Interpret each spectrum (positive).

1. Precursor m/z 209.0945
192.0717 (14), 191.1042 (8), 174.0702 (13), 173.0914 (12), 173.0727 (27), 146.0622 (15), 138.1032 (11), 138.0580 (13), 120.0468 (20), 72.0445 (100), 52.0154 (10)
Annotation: Likely formula C7H16N2O3S ([M+H]+, ion C7H17N2O3S+). RT = 30.0 min.
Assigned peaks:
- m/z 72.0445 C3H6NO+
- m/z 120.0468 C4H10NOS+
- m/z 138.0580 C4H12NO2S+
- m/z 146.0622 C6H12NOS+
- m/z 173.0727 C7H13N2OS+
- m/z 173.0914 C7H13N2O3+

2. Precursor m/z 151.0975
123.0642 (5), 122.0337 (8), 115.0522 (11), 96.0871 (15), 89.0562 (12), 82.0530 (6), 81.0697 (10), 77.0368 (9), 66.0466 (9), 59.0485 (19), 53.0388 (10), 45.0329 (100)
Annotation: Likely formula C7H10N4 ([M+H]+, ion C7H11N4+). RT = 23.9 min.
Assigned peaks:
- m/z 53.0388 C4H5+

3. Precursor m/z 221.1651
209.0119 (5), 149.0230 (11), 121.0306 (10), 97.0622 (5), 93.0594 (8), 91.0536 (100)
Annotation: Fragments with one fitting formula: 91.0536 C7H7+. Possible markers: 91.0536 (benzyl or tropylium). Tentative formulas, best first: C13H21N2O+, score 0.23. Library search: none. RT = 7.6 min

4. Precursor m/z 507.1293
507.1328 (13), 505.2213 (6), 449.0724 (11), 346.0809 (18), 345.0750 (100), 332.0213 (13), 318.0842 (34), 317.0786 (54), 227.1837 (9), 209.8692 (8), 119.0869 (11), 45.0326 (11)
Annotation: Losses from the precursor: C6H10O5 to 345.0750. Fragments with one fitting formula: 45.0326 C2H5O+. No confident formula. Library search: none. RT = 3.0 min

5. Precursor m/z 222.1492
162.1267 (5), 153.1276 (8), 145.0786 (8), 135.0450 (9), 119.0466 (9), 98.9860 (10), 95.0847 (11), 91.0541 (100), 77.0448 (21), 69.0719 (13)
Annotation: Tentative composition C13H20NO2+. RT = 7.7 min.
Assigned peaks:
- m/z 91.0541 C7H7+
- m/z 95.0847 C7H11+
- m/z 153.1276 C10H17O+
- m/z 162.1267 C11H16N+

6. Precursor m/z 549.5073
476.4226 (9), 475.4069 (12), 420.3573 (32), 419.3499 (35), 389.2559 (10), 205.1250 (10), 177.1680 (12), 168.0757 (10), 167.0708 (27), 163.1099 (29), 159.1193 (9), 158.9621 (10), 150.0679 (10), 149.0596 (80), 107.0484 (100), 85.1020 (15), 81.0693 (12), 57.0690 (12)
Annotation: Fragments with one fitting formula: 85.1020 C6H13+, 81.0693 C6H9+, 57.0690 C4H9+. No confident formula. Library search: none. RT = 19.1 min

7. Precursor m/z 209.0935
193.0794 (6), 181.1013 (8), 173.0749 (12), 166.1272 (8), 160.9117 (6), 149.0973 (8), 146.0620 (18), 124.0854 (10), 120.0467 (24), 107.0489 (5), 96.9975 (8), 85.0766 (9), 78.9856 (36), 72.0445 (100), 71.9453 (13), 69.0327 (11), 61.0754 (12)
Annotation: Tentative composition C7H17N2O3S+. The call may need more than this one scan. RT = 9.8 min.
Assigned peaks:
- m/z 61.0754 C2H9N2+
- m/z 69.0327 C4H5O+
- m/z 72.0445 C3H6NO+
- m/z 78.9856 CH3O2S+
- m/z 85.0766 C4H9N2+
- m/z 107.0489 C7H7O+
- m/z 120.0467 C4H10NOS+
- m/z 146.0620 C6H12NOS+
- m/z 173.0749 C7H13N2OS+
- m/z 181.1013 C6H17N2O2S+

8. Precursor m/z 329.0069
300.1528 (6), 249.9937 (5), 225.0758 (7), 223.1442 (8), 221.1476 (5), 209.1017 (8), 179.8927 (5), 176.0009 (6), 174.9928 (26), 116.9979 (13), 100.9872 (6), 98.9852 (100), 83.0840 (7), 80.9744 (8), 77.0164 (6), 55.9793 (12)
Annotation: Tentative formulas, best first: C5H15KN4O6PS+, score 0.09. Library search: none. RT = 4.1 min

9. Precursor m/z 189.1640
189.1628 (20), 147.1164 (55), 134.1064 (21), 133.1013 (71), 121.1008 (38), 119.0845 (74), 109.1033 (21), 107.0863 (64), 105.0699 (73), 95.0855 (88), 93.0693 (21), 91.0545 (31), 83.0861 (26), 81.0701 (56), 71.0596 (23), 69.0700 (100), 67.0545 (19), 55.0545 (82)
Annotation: Tentative composition C14H21+. The call may need more than this one scan. RT = 17.2 min.
Assigned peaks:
- m/z 55.0545 C4H7+
- m/z 67.0545 C5H7+
- m/z 69.0700 C5H9+
- m/z 81.0701 C6H9+
- m/z 83.0861 C6H11+
- m/z 91.0545 C7H7+
- m/z 93.0693 C7H9+
- m/z 95.0855 C7H11+
- m/z 105.0699 C8H9+
- m/z 107.0863 C8H11+
- m/z 119.0845 C9H11+
- m/z 121.1008 C9H13+
- m/z 133.1013 C10H13+
- m/z 147.1164 C11H15+
- m/z 189.1628 C14H21+ precursor

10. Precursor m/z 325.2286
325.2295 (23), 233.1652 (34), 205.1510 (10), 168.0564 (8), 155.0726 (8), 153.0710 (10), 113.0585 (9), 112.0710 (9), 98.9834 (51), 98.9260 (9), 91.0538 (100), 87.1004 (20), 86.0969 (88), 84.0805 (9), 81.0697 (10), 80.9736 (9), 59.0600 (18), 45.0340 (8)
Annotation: [M]+ of C21H29N2O, probably Denatonium, CC[N+](CC)(CC(=O)Nc1c(C)cccc1C)Cc1ccccc1. RT = 19.5 min.
Assigned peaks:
- m/z 45.0340 C2H5O+
- m/z 59.0600 C2H7N2+
- m/z 81.0697 C6H9+
- m/z 84.0805 C5H10N+
- m/z 86.0969 C5H12N+
- m/z 91.0538 C7H7+ benzyl/tropylium
- m/z 233.1652 C14H21N2O+
- m/z 325.2295 C21H29N2O+ precursor
Candidates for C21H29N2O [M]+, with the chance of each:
- 84% Denatonium, CC[N+](CC)(CC(=O)Nc1c(C)cccc1C)Cc1ccccc1
- 16% other

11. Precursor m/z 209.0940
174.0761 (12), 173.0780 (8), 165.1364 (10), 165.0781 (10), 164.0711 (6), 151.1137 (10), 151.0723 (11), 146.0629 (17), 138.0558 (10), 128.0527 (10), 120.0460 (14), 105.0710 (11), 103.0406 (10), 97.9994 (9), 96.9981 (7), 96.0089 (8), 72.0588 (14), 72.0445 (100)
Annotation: Fragments with one fitting formula: 96.0089 C4H2NO2+, 72.0445 C3H6NO+. No confident formula. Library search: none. RT = 6.6 min

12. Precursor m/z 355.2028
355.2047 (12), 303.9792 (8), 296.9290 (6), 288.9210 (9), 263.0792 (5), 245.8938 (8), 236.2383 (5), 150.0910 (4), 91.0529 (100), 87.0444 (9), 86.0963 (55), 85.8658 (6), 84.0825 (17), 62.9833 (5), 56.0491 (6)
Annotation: Fragments with one fitting formula: 87.0444 C4H7O2+, 86.0963 C5H12N+, 56.0491 C3H6N+. Possible markers: 86.0963 (leucine or isoleucine immonium). Tentative formulas, best first: C18H31N2O3S+, score 0.11. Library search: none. RT = 28.4 min

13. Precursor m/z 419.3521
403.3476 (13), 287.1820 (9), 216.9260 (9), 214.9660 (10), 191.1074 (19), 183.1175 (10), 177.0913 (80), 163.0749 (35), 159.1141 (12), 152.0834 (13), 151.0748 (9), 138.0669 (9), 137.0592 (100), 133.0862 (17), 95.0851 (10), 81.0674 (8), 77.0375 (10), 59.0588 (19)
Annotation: Tentative composition C27H47O3+. RT = 12.7 min.
Assigned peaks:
- m/z 77.0375 C6H5+
- m/z 95.0851 C7H11+
- m/z 137.0592 C8H9O2+
- m/z 151.0748 C9H11O2+
- m/z 152.0834 C9H12O2+•
- m/z 163.0749 C10H11O2+
- m/z 177.0913 C11H13O2+
- m/z 183.1175 C14H15+
- m/z 191.1074 C12H15O2+

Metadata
Species: Nepenthes x ventrata
Mass spectrometer: Bruker Daltonics maXis series
Material: leaf blade
Treatment: fed Drosophila melanogaster
Time: 72 h
Method: diluted 1:10 injection, positive mode
Extract: non-polar (MTBE)
Title: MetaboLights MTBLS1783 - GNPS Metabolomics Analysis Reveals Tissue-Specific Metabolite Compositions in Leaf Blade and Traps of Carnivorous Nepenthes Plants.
Tags: GNPS Metabolomics MetaboLights
Accession: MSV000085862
